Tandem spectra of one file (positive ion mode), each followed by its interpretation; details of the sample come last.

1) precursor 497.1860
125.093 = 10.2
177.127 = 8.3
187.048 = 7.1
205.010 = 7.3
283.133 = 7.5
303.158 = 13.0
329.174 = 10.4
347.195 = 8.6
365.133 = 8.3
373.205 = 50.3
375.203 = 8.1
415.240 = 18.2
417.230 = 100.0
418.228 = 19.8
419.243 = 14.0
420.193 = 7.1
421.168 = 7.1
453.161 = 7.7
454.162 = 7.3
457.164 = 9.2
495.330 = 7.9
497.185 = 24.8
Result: Formula candidates: C23H34N2O6PS+ (score 0.08, explains 69%). RT 5.5 min.

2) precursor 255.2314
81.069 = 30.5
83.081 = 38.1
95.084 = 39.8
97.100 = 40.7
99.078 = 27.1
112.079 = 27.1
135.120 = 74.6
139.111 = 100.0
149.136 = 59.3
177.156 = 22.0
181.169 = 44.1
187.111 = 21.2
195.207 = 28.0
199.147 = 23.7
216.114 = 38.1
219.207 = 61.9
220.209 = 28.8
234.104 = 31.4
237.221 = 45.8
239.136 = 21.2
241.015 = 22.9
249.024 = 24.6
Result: Composition C16H31O2+; not identified further. RT 5.5 min.

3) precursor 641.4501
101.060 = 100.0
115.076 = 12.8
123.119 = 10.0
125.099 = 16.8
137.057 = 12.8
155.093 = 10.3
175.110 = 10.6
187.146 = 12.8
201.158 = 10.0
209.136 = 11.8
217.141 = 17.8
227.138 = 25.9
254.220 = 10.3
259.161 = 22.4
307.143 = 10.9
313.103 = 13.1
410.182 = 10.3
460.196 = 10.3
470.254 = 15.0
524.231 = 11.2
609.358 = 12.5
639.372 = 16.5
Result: Tentative composition C32H65O12+. A better scan would help confirm this. Much of the strong signal is not assigned to this ion. RT 5.6 min.

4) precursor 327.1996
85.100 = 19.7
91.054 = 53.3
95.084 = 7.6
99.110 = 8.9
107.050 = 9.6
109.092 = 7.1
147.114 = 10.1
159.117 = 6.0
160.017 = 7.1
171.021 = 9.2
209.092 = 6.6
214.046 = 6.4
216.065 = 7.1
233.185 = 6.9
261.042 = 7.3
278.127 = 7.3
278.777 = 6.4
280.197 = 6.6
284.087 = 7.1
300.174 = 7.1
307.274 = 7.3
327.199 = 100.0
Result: Tentative composition C18H31O3S+. A better scan would help confirm this. RT 5.6 min.

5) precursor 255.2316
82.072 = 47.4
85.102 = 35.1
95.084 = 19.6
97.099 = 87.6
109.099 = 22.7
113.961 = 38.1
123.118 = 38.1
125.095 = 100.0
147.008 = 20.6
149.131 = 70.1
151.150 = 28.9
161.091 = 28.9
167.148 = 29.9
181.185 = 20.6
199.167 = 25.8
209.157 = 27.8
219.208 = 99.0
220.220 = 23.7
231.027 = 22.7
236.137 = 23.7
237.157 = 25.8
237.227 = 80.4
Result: C16H31O2+; most likely C16H30O2 as [M+H]+. No structure assigned. RT 5.6 min.

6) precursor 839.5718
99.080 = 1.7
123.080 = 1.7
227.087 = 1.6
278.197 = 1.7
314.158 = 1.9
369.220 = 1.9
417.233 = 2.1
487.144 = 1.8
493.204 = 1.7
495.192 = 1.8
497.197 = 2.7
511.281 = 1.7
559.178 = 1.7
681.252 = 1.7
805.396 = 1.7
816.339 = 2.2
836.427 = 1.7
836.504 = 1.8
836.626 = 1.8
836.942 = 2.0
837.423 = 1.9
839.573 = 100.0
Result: Tentative composition C41H84NaO15+. Another ion of the same compound would help confirm this. RT 5.6 min.

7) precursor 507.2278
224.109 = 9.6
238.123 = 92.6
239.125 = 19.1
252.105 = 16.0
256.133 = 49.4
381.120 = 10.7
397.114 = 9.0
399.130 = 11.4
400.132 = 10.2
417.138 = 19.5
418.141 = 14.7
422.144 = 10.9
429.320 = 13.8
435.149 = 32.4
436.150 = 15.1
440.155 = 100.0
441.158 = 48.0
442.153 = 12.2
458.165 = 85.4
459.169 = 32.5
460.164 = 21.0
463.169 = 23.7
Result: Tentative composition C32H31N2O4+. A better scan would help confirm this. RT 5.6 min.

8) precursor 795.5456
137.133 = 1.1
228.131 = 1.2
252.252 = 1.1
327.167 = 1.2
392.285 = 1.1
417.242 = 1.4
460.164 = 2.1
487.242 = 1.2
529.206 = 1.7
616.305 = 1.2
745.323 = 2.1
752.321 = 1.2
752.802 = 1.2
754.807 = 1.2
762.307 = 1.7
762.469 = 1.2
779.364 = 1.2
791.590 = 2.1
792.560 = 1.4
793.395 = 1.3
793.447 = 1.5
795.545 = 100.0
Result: Composition C39H80NaO14+; not identified further. Another ion of the same compound would help confirm this. RT 5.6 min.

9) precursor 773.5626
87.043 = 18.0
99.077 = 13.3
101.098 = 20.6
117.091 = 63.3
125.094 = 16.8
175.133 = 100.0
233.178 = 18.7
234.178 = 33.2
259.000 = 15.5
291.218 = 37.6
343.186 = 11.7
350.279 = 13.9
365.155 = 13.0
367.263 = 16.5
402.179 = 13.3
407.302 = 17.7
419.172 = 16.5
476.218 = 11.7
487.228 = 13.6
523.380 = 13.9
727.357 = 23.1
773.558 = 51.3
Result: Tentative composition C39H81O14+. A better scan would help confirm this. RT 5.6 min.

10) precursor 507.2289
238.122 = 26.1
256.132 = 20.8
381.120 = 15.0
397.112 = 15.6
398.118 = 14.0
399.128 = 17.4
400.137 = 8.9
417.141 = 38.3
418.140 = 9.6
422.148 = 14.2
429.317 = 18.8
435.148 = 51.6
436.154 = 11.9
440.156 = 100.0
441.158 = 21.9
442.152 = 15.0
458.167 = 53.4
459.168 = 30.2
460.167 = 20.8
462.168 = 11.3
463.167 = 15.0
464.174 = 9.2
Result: Tentative composition C32H31N2O4+. A better scan would help confirm this. RT 5.6 min.

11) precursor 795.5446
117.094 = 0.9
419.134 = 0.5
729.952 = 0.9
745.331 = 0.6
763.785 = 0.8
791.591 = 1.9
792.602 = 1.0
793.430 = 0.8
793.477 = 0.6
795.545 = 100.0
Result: Tentative composition C39H80NaO14+. Another ion of the same compound would help confirm this. RT 5.7 min.

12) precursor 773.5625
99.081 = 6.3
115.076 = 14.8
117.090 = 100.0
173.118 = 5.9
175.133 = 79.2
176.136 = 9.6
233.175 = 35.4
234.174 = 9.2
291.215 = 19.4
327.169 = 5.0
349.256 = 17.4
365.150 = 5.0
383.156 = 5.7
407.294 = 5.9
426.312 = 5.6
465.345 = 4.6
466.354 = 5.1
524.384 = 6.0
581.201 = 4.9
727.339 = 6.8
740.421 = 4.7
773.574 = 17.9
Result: Tentatively CC(O)COC(C)COC(C)COC(C)COC(C)COC(C)COC(C)COC(C)COC(C)COC(C)COC(C)COC(C)COC(C)CO (C39H80O14, [M+H]+). Likely class: Organooxygen compounds. Estimated probability 0.66. RT 5.7 min.
Annotated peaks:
m/z 407.294 C28H39O2+
m/z 383.156 C15H27O11+
m/z 291.215 C15H31O5+
m/z 233.175 C12H25O4+
m/z 175.133 C9H19O3+
m/z 173.118 C9H17O3+
m/z 117.090 C6H13O2+
m/z 115.076 C6H11O2+
m/z 99.081 C6H11O+
Ranked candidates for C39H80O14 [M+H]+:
66% CC(O)COC(C)COC(C)COC(C)COC(C)COC(C)COC(C)COC(C)COC(C)COC(C)COC(C)COC(C)COC(C)CO
34% none of these

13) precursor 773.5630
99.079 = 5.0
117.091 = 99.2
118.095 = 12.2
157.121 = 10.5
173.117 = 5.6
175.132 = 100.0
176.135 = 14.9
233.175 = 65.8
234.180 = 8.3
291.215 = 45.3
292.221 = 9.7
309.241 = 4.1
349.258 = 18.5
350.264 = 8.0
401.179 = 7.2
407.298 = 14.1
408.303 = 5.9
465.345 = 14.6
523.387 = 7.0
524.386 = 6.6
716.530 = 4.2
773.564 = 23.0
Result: Tentatively CC(O)COC(C)COC(C)COC(C)COC(C)COC(C)COC(C)COC(C)COC(C)COC(C)COC(C)COC(C)COC(C)CO (C39H80O14, [M+H]+). Likely class: Organooxygen compounds. Estimated probability 0.67. RT 5.7 min.
Annotated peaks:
m/z 773.564 C39H81O14+ (precursor)
m/z 407.298 C21H43O7+
m/z 401.179 C19H29O9+
m/z 349.258 C18H37O6+
m/z 309.241 C19H33O3+
m/z 291.215 C15H31O5+
m/z 233.175 C12H25O4+
m/z 175.132 C9H19O3+
m/z 173.117 C9H17O3+
m/z 117.091 C6H13O2+
m/z 99.079 C6H11O+
Ranked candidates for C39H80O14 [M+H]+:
67% CC(O)COC(C)COC(C)COC(C)COC(C)COC(C)COC(C)COC(C)COC(C)COC(C)COC(C)COC(C)COC(C)CO
33% none of these

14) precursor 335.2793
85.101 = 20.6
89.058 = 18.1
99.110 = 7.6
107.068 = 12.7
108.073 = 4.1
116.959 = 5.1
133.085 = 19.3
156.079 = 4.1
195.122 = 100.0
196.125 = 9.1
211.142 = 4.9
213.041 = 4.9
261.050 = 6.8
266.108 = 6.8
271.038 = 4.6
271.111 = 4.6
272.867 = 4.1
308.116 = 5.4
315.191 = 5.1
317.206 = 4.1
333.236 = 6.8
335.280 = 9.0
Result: C18H39O5+; most likely C18H38O5 as [M+H]+. No structure assigned. Estimated probability 0.79. RT 5.7 min.
Annotated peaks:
m/z 335.280 C18H39O5+ (precursor)
m/z 195.122 C8H19O5+
m/z 85.101 C6H13+
Ranked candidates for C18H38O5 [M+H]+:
30% 2-[2-[2-(2-decoxyethoxy)ethoxy]ethoxy]ethanol, CCCCCCCCCCOCCOCCOCCOCCO
5% 2-[2-[2-[2-(3-methylnonoxy)ethoxy]ethoxy]ethoxy]ethanol, CCCCCCC(C)CCOCCOCCOCCOCCO
5% 2-[2-[2-(2-decan-4-yloxyethoxy)ethoxy]ethoxy]ethanol, CCCCCCC(CCC)OCCOCCOCCOCCO
5% 2-[2-[2-[2-(2-methylnonoxy)ethoxy]ethoxy]ethoxy]ethanol, CCCCCCCC(C)COCCOCCOCCOCCO
55% none of these

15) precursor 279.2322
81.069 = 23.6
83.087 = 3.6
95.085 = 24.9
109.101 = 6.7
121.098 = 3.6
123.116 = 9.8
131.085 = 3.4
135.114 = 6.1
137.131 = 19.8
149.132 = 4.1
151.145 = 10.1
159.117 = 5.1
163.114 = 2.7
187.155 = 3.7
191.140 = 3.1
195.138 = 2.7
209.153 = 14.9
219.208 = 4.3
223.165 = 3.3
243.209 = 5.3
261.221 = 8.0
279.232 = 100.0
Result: Composition C18H31O2+; not identified further. Likely class: Fatty Acyls. Estimated probability 1.00. RT 5.7 min.
Annotated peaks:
m/z 279.232 C18H31O2+ (precursor)
m/z 261.221 C18H29O+ loss of H2O
m/z 209.153 C13H21O2+ loss of C5H10
m/z 195.138 C12H19O2+ loss of C6H12
m/z 149.132 C11H17+
m/z 137.131 C10H17+
m/z 131.085 C10H11+
m/z 123.116 C9H15+
m/z 109.101 C8H13+
m/z 95.085 C7H11+
m/z 81.069 C6H9+

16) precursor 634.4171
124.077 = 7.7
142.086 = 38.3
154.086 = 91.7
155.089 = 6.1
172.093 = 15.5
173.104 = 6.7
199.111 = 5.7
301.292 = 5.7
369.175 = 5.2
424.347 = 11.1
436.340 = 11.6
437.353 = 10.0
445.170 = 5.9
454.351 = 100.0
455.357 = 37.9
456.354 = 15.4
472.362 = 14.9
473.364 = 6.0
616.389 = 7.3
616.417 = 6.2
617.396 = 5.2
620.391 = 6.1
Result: Precursor loses C6H10O5 to 472.362. By mass alone: 154.086 C8H12NO2+, 142.086 C7H12NO2+. RT 5.8 min.

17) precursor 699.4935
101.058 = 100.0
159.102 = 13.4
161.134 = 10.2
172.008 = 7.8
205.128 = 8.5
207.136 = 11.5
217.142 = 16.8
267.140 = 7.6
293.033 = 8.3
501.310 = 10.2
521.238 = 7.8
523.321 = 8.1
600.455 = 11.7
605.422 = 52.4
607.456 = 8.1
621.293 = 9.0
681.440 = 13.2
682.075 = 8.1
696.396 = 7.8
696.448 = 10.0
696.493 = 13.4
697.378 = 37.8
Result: By mass alone: 159.102 C8H15O3+. RT 5.8 min.

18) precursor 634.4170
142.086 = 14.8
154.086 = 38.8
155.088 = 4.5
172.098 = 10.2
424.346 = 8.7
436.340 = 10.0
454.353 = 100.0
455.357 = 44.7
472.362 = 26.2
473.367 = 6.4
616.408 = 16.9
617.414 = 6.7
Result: Precursor loses C6H10O5 to 472.362, C6H12O6 to 454.353. By mass alone: 142.086 C7H12NO2+. RT 5.8 min.

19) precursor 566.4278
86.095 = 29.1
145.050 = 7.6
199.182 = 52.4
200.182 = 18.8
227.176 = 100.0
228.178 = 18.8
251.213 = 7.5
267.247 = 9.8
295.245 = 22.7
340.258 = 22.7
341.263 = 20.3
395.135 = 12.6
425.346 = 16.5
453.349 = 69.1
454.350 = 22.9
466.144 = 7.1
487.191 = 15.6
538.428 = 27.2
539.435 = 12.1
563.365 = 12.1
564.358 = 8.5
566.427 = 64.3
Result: Tentative composition C30H56N5O5+. A better scan would help confirm this. RT 5.8 min.

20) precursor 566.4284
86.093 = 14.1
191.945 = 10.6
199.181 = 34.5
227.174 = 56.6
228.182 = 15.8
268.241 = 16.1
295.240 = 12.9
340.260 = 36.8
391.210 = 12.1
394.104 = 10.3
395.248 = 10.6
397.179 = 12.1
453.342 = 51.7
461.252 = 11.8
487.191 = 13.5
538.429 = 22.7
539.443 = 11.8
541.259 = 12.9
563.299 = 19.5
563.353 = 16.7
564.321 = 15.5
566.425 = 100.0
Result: Tentative composition C30H56N5O5+. RT 5.9 min.

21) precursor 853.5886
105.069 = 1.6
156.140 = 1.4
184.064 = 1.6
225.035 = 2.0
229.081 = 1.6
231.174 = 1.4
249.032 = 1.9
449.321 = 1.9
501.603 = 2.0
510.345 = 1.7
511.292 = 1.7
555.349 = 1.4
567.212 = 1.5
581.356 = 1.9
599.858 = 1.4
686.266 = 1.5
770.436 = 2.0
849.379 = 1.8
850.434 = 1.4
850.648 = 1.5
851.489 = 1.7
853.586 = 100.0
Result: Tentative composition C42H86NaO15+. Another ion of the same compound would help confirm this. RT 5.9 min.

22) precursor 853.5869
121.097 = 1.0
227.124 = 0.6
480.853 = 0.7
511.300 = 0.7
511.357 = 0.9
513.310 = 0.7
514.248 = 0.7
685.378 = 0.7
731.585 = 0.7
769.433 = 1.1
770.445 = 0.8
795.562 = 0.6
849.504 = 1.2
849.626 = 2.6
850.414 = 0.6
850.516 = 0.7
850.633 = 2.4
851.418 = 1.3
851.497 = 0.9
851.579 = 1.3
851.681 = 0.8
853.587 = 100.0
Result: Tentative composition C42H86NaO15+. Another ion of the same compound would help confirm this. RT 5.9 min.
